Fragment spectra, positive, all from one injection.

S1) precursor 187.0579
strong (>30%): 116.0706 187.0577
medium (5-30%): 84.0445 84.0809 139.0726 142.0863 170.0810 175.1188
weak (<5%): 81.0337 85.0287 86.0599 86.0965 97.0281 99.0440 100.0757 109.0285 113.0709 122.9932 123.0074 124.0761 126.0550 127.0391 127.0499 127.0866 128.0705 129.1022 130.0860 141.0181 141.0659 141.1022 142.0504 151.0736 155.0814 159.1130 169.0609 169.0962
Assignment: Ion formula probably C6H12NaO5+. This scan alone may not settle the call. Some main peaks are unassigned, so the spectrum may be mixed. Retention time: 0.9 min.

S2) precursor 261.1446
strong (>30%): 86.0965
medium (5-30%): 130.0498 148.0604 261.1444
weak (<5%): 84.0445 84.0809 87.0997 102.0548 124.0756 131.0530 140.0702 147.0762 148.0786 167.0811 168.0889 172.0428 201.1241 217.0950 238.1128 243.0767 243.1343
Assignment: [M+H]+ of C11H20N2O5; probably Leu-Glu, CC(C)CC(N)C(=O)NC(CCC(=O)O)C(=O)O or a near isomer. (p = 0.72). Retention time: 1.0 min.
Chance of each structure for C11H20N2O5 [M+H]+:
- Isoleucylglutamate, CCC(C)C(N)C(=O)NC(CCC(=O)O)C(=O)O, p=0.16
- Leu-Glu, CC(C)CC(N)C(=O)NC(CCC(=O)O)C(=O)O, p=0.08
- not listed, p=0.76
Peak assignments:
- 261.1444 precursor
- 148.0604 C5H10NO4+
- 130.0498 C5H8NO3+
- 86.0965 C5H12N+

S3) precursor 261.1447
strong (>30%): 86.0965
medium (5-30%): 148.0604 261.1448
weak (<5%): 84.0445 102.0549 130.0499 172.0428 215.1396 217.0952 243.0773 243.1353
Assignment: [M+H]+ of C11H20N2O5; probably Leu-Glu, CC(C)CC(N)C(=O)NC(CCC(=O)O)C(=O)O or a near isomer. (p = 0.88). Retention time: 1.2 min.
Chance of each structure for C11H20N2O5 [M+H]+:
- Leu-Glu, CC(C)CC(N)C(=O)NC(CCC(=O)O)C(=O)O, p=0.88
- not listed, p=0.12
Peak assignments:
- 261.1448 precursor
- 148.0604 C5H10NO4+
- 130.0499 C5H8NO3+
- 86.0965 C5H12N+

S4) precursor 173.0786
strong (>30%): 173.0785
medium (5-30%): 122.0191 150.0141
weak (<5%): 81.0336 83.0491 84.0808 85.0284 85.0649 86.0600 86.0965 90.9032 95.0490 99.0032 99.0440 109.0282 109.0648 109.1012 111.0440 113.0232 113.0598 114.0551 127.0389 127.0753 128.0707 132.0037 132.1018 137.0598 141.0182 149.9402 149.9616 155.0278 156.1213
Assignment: Fragments with one fitting formula: 127.0389 C6H7O3+, 113.0232 C5H5O3+, 99.0440 C5H7O2+. Retention time: 1.1 min.

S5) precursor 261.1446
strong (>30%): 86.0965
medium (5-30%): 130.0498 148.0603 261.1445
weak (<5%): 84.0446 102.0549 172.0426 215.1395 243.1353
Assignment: [M+H]+ of C11H20N2O5; probably Leu-Glu, CC(C)CC(N)C(=O)NC(CCC(=O)O)C(=O)O or a near isomer. (p = 0.88). Retention time: 1.1 min.
Chance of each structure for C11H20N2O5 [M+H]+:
- Leu-Glu, CC(C)CC(N)C(=O)NC(CCC(=O)O)C(=O)O, p=0.88
- not listed, p=0.12
Peak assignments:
- 261.1445 precursor
- 148.0603 C5H10NO4+
- 130.0498 C5H8NO3+
- 86.0965 C5H12N+

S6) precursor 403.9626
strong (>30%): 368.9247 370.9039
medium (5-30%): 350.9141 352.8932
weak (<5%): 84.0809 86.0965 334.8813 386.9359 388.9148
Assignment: Reads as inorganic or metal-containing ion. (p = 0.80). Retention time: 0.9 min.

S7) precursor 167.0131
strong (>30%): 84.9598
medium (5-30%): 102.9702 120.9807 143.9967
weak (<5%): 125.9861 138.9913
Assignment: Reads as inorganic or metal-containing ion. (p = 0.80). Retention time: 0.7 min.

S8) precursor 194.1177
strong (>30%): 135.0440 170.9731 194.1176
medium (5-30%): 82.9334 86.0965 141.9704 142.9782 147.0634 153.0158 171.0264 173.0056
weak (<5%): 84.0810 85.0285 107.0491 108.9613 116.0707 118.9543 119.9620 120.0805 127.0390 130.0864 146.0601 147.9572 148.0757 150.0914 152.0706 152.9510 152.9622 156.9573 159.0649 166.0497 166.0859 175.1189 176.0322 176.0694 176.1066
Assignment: Ion C11H16NO2+, likely [M+H]+ of C11H15NO2; structure open. Retention time: 1.0 min.

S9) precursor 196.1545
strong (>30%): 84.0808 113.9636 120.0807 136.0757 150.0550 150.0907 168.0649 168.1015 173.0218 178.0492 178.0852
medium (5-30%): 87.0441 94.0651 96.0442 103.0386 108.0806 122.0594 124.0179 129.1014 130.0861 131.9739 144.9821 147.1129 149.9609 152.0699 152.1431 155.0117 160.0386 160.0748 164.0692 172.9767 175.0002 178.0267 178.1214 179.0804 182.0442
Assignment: Ion formula probably C8H22NO4+. This scan alone may not settle the call. Retention time: 1.1 min.

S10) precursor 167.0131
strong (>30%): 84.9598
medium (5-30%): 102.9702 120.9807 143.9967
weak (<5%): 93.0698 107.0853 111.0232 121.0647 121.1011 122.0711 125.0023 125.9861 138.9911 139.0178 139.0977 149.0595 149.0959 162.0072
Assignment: Reads as inorganic or metal-containing ion. (p = 0.80). Retention time: 0.8 min.

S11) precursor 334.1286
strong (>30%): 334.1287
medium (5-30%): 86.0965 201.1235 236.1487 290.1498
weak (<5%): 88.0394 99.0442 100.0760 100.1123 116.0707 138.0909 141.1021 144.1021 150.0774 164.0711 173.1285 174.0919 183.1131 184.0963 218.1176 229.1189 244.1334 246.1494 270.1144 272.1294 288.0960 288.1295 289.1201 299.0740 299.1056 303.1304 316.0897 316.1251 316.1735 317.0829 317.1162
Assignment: Ion formula probably C17H20NO6+. This scan alone may not settle the call. Retention time: 1.1 min.

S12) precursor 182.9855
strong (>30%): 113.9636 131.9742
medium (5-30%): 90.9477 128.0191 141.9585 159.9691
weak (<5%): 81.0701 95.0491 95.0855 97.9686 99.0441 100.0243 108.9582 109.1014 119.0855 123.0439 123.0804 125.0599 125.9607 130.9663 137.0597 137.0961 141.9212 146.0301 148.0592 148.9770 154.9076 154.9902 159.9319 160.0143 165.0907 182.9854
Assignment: Likely iron adduct ion: FeC5H7N2O2+. This scan alone may not settle the call. (p = 0.92). Retention time: 0.8 min.

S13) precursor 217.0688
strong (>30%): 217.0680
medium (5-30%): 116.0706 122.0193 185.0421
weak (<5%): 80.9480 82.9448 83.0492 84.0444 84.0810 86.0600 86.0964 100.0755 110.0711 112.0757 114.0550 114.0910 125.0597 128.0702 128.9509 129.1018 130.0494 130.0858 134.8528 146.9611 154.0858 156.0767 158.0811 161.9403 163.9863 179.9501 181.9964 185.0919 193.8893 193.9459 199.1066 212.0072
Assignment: Reads as inorganic or metal-containing ion. This scan alone may not settle the call. (p = 0.78). Retention time: 0.7 min.

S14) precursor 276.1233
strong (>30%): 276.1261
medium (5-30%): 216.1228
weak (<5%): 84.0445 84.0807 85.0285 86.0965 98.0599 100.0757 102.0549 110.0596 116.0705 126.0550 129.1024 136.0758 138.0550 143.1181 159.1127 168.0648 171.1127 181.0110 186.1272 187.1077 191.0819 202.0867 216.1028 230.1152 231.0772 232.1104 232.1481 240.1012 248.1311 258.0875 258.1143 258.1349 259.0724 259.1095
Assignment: Neutral losses: C2H4O2 to 216.1028. Fragments with one fitting formula: 171.1127 C8H15N2O2+, 159.1127 C7H15N2O2+, 143.1181 C7H15N2O+, 138.0550 C7H8NO2+, 136.0758 C8H10NO+, 129.1024 C6H13N2O+, 126.0550 C6H8NO2+, 116.0705 C5H10NO2+, 110.0596 C6H8NO+, 102.0549 C4H8NO2+, 100.0757 C5H10NO+, 98.0599 C5H8NO+, 86.0965 C5H12N+, 85.0285 C4H5O2+, 84.0807 C5H10N+, 84.0445 C4H6NO+. Retention time: 1.1 min.

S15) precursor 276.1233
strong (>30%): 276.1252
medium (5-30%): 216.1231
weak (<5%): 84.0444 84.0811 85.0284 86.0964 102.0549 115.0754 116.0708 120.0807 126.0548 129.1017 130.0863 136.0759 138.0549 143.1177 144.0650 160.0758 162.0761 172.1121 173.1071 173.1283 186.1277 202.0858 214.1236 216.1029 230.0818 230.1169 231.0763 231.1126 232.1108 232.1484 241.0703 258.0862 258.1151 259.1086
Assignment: Neutral losses: CH2O2 to 230.1169, C2H4O2 to 216.1029. Fragments with one fitting formula: 173.1283 C8H17N2O2+, 173.1071 C11H13N2+, 172.1121 C12H14N+, 143.1177 C7H15N2O+, 138.0549 C7H8NO2+, 136.0759 C8H10NO+, 130.0863 C6H12NO2+, 129.1017 C6H13N2O+, 126.0548 C6H8NO2+, 120.0807 C8H10N+, 116.0708 C5H10NO2+, 115.0754 C6H11O2+, 102.0549 C4H8NO2+, 86.0964 C5H12N+, 85.0284 C4H5O2+, 84.0811 C5H10N+, 84.0444 C4H6NO+. Retention time: 1.2 min.

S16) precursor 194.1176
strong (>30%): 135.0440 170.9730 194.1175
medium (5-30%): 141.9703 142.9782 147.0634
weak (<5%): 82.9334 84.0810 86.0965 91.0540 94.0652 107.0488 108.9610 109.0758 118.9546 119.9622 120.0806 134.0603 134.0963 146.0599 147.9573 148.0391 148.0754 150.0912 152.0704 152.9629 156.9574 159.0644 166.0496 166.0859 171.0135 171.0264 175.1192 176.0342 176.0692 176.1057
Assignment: Composition C11H16NO2+; not identified further. This scan alone may not settle the call. Retention time: 1.2 min.

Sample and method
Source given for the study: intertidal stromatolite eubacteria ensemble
Instrument: Q Exactive
Extract: methanol (100%)
Setting: stromatolite barrage pool
Method: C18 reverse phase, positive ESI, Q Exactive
Site: S4
Material: pool water (dissolved organic matter)
Project: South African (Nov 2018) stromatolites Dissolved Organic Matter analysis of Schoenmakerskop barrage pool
